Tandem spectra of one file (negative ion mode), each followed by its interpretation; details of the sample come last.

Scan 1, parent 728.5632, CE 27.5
strong (>30%): 281.2488 [C18H33O2-]
medium (5-30%): 91.9770 464.3179 [C23H47NO6P-]
Call: Ion formula probably C41H79NO7P-. Likely class: Glycerophospholipids. Estimated probability 0.66. Retention time: 14.5 min.

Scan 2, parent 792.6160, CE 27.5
strong (>30%): 255.2336 [C16H31O2-]
medium (5-30%): 91.9760 283.2646 [C18H35O2-] 494.3661 [C25H53NO6P-] 732.5914 [C41H83NO7P-]
weak (<5%): 227.2025 [C14H27O2-]
Call: Tentatively the lipid PC O-34:0 (C42H86NO7P, [M+HCOO]-). A better scan would help confirm this. Estimated probability 0.60. Retention time: 14.5 min.

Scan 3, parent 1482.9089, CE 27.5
strong (>30%): 306.0831 [C11H16NO9-] 1482.8994 [C73H132N3O27- precursor]
medium (5-30%): 109.0870 148.8867 497.8285 506.7573 1175.8158 1328.0640
Call: Ion formula probably C73H132N3O27-. Likely class: Sphingolipids. A better scan would help confirm this. Estimated probability 0.71. Retention time: 14.5 min.

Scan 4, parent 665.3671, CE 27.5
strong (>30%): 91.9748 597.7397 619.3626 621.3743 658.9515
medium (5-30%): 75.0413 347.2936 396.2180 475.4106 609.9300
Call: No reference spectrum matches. Formula candidates: C34H53N2O11- (67% of fragment height). Neutral losses: CH2O2 to 619.3626. Retention time: 14.5 min.

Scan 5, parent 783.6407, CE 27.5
strong (>30%): 78.9595 [O3P-] 168.0441 [C4H11NO4P-] 783.6417 [C45H88N2O6P- precursor]
medium (5-30%): 78.1123 91.9729 191.0344 281.0199 508.0646 624.0507
Call: Ion formula probably C45H88N2O6P-. This ion alone may not settle the call. Estimated probability 0.62. Retention time: 14.5 min.

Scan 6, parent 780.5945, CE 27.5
strong (>30%): 331.2645 [C22H35O2-]
medium (5-30%): 91.9725 91.9787 140.9410 305.2472 [C20H33O2-] 448.3223 [C23H47NO5P-] 466.3334 [C23H49NO6P-] 477.8428
Call: Probably PE O-40:4, C45H84NO7P, as [M-H]-. Estimated probability 0.77. Retention time: 14.6 min.

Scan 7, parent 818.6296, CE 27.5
strong (>30%): 281.2488 [C18H33O2-]
medium (5-30%): 91.9735 283.2640 [C18H35O2-] 309.2808 [C20H37O2-] 494.3620 [C25H53NO6P-] 758.6100 [C43H85NO7P-]
weak (<5%): 255.2337 [C16H31O2-]
Call: Tentatively the lipid PC O-36:1 (C44H88NO7P, [M+HCOO]-). Estimated probability 0.59. Retention time: 14.6 min.

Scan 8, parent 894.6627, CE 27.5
strong (>30%): 303.2329 [C20H31O2-]
medium (5-30%): 91.9725 91.9785 149.1317 548.4111 [C29H59NO6P-] 616.6533 834.6440 [C49H89NO7P-]
weak (<5%): 156.8012
Call: C51H93NO9P-; most likely C50H92NO7P as [M+HCOO]-. No structure assigned. Likely class: Glycerophospholipids. A better scan would help confirm this. Estimated probability 0.84. Retention time: 14.6 min.

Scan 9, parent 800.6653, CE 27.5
strong (>30%): 59.0137 [C2H3O2-] 71.0140 [C3H3O2-] 89.0252 [C3H5O3-] 91.9726 101.0254 [C4H5O3-] 113.0259 [C5H5O3-] 119.0364 [C4H7O4-] 394.3681 [C25H48NO2-] 638.6136 [C40H80NO4-]
medium (5-30%): 91.9786
Call: Tentatively the lipid HexCer 40:0;O3 (C46H91NO9, [M-H]-). Estimated probability 0.65. Retention time: 14.7 min.

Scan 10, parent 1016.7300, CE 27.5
strong (>30%): 71.0140 [C3H3O2-] 91.9771 101.0256 [C4H5O3-] 970.7048
medium (5-30%): 89.0252 [C3H5O3-] 113.0260 [C5H5O3-] 442.9118 690.3424
Call: Ion formula probably C55H102NO15-. Estimated probability 0.59. Retention time: 14.7 min.

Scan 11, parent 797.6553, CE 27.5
strong (>30%): 78.9593 [O3P-] 168.0441 [C4H11NO4P-] 797.6543 [C46H90N2O6P- precursor]
Call: C46H90N2O6P-; most likely C46H91N2O6P as [M-H]-. No structure assigned. Estimated probability 0.88. Retention time: 14.8 min.

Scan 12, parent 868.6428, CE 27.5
strong (>30%): 303.2331 [C20H31O2-]
medium (5-30%): 91.9751 259.2429 [C19H31-] 504.3829 [C27H55NO5P-] 522.3917 [C27H57NO6P-] 808.6254 [C47H87NO7P-]
Call: Probably PC O-40:4, C48H90NO7P, as [M+HCOO]-. Estimated probability 0.72. Retention time: 14.8 min.

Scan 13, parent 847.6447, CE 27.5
strong (>30%): 168.0441 797.6550
medium (5-30%): 78.9594 91.9730 91.9793 303.2335 [C20H31O2-] 304.2364
Call: Probably SM 42:2;O2, C47H93N2O6P, as [M+Cl]-. Estimated probability 0.74. Retention time: 14.8 min.

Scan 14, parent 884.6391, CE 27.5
strong (>30%): 91.9739 305.2489 [C20H33O2-] 311.2959 [C20H39O2-]
medium (5-30%): 266.7323 320.7614 333.2807 [C22H37O2-] 381.4447 [C27H57-] 409.4109 616.9273 820.8574
Call: Probably PC 40:3, C48H90NO8P, as [M+HCOO]-. Estimated probability 0.71. Retention time: 14.8 min.

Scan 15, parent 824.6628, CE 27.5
strong (>30%): 59.0136 [C2H3O2-] 71.0140 [C3H3O2-] 89.0251 [C3H5O3-] 91.9727 91.9789 101.0256 [C4H5O3-] 119.0368 [C4H7O4-] 281.2496 [C18H33O2-] 644.6000 [C42H78NO3-]
medium (5-30%): 579.6743
Call: Probably HexCer 42:2;O3, C48H91NO9, as [M-H]-. Estimated probability 0.87. Retention time: 14.8 min.

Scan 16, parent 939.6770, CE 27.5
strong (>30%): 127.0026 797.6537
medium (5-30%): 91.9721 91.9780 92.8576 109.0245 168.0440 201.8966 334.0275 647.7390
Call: Ion formula probably C50H97N2NaO10P-. This ion alone may not settle the call. Estimated probability 0.65. Retention time: 14.8 min.

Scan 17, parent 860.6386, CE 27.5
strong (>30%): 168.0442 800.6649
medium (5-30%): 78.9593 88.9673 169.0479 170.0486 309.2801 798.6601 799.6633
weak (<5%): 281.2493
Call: Ion formula probably C47H91NO10P-. The spectrum may be mixed. Retention time: 14.8 min.

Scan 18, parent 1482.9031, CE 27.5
strong (>30%): 306.0834 [C11H16NO9-] 1482.9050 [C73H132N3O27- precursor]
medium (5-30%): 113.0259 [C5H5O3-] 154.0522 [C7H8NO3-] 158.0471 [C6H8NO4-] 218.0676 [C8H12NO6-] 262.0934 [C10H16NO7-] 648.6299 972.7363 1175.8151
Call: Ion formula probably C73H132N3O27-. Estimated probability 0.86. Retention time: 14.9 min.

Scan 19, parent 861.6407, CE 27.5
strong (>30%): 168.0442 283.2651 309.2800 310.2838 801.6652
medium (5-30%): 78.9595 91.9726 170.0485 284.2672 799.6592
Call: Ion formula C47H91NO10P-; adduct and structure open. What was isolated is the M+1 isotope of that ion. Retention time: 14.9 min.

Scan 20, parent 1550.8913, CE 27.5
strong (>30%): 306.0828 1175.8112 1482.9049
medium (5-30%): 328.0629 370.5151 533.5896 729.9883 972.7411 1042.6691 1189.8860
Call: Tentatively CCCCCCCCCCCCCC=CC(O)C(COC1OC(CO)C(OC2OC(CO)C(OC3OC(CO)C(O)C(O)C3NC(C)=O)C(OC3(C(=O)O)CC(O)C(NC(=O)CO)C(C(O)C(O)CO)O3)C2O)C(O)C1O)NC(=O)CCCCCCCCCCCCCCCCCCCCCCC or a related isomer (C73H133N3O27, [M-H+HCOONa]-). This ion alone may not settle the call. Estimated probability 0.51. Retention time: 14.9 min.

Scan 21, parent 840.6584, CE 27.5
strong (>30%): 59.0137 [C2H3O2-] 71.0138 [C3H3O2-] 89.0251 [C3H5O3-] 91.9762 101.0257 [C4H5O3-] 119.0365 [C4H7O4-] 632.5982 [C41H78NO3-]
medium (5-30%): 113.0258 [C5H5O3-] 378.3764 [C25H48NO-] 468.0533
Call: Ion formula probably C48H90NO10-. Estimated probability 0.65. Retention time: 14.9 min.

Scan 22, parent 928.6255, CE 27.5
strong (>30%): 112.9869
medium (5-30%): 73.9253 91.9764 121.0005 204.9002 251.1161 [C10H19O7-]
weak (<5%): 83.0794
Call: Ion formula probably C48H92NNaO12P-. This ion alone may not settle the call. Estimated probability 0.89. Retention time: 14.9 min.

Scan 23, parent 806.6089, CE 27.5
strong (>30%): 303.2328 [C20H31O2-]
medium (5-30%): 91.9767 259.2439 [C19H31-] 283.2663 [C18H35O2-] 429.7147 520.3786 [C27H55NO6P-] 709.7290
Call: C47H85NO7P-; most likely C47H86NO7P as [M-H]-. No structure assigned. Likely class: Glycerophospholipids. Estimated probability 0.82. Retention time: 14.9 min.

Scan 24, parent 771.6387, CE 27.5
strong (>30%): 78.9594 [O3P-] 168.0443 [C4H11NO4P-] 771.6385 [C44H88N2O6P- precursor]
medium (5-30%): 91.9741
Call: C44H88N2O6P-; most likely C44H89N2O6P as [M-H]-. No structure assigned. Likely class: Sphingolipids. Estimated probability 0.83. Retention time: 15.0 min.

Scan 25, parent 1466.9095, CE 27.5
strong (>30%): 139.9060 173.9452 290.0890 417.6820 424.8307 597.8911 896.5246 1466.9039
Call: Ion formula probably C73H132N3O26-. Much of the strong signal is not assigned to this ion. Retention time: 15.0 min.

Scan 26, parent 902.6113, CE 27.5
strong (>30%): 89.0253 [C3H5O3-] 91.9738 112.9869 798.6538
medium (5-30%): 63.0924 149.0607 [C9H9O2-] 168.0446 328.0916
Call: Ion formula probably C46H90NNaO12P-. This ion alone may not settle the call. Estimated probability 0.58. Retention time: 15.0 min.

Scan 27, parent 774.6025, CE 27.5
strong (>30%): 91.9769 283.2647 [C18H35O2-]
medium (5-30%): 91.9706 124.9784 229.7550 306.6808 337.2990 493.4374 [C28H62O4P-] 668.8371 698.6421
Call: Ion formula probably C43H85NO8P-. Likely class: Glycerophospholipids. Estimated probability 0.77. Retention time: 15.0 min.
Possible structures for C43H86NO8P [M-H]- (probability): 1,2-Distearoyl-glycero-3-phospho-N,N-dimethylethanolamine, CCCCCCCCCCCCCCCCCC(=O)OCC(COP(=O)(O)OCCN(C)C)OC(=O)CCCCCCCCCCCCCCCCC (39%); not listed (61%)

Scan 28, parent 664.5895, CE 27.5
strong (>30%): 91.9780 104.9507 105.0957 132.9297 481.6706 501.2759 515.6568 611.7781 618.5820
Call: Ion formula probably C41H78NO5-. Much of the strong signal is not assigned to this ion. Retention time: 15.1 min.

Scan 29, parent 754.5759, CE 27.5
strong (>30%): 279.2330 [C18H31O2-]
medium (5-30%): 307.2641 [C20H35O2-] 492.3503 [C25H51NO6P-]
weak (<5%): 91.9733
Call: Probably PE O-38:3, C43H82NO7P, as [M-H]-. Estimated probability 0.90. Retention time: 15.1 min.

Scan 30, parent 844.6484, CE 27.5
strong (>30%): 91.9739 279.2334 [C18H31O2-]
medium (5-30%): 89.0252 [C3H5O3-] 168.0445 307.2617 415.9141 525.3130 575.0642 594.1364 784.6384
Call: Tentatively the lipid PC O-38:2 (C46H90NO7P, [M+HCOO]-). Estimated probability 0.67. Retention time: 15.1 min.

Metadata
Organism: Mus musculus
Acquired on: Thermo Q Exactive Orbitrap
Sample metadata: treatment: dimethyl fumarate; medium: linoleic acid-enriched diet; material: blood plasma; chromatography: Reversed phase; Thermo Acclaim C30 (150 x 2.1mm,3um); diet: LA; sample source: Plasma
Project: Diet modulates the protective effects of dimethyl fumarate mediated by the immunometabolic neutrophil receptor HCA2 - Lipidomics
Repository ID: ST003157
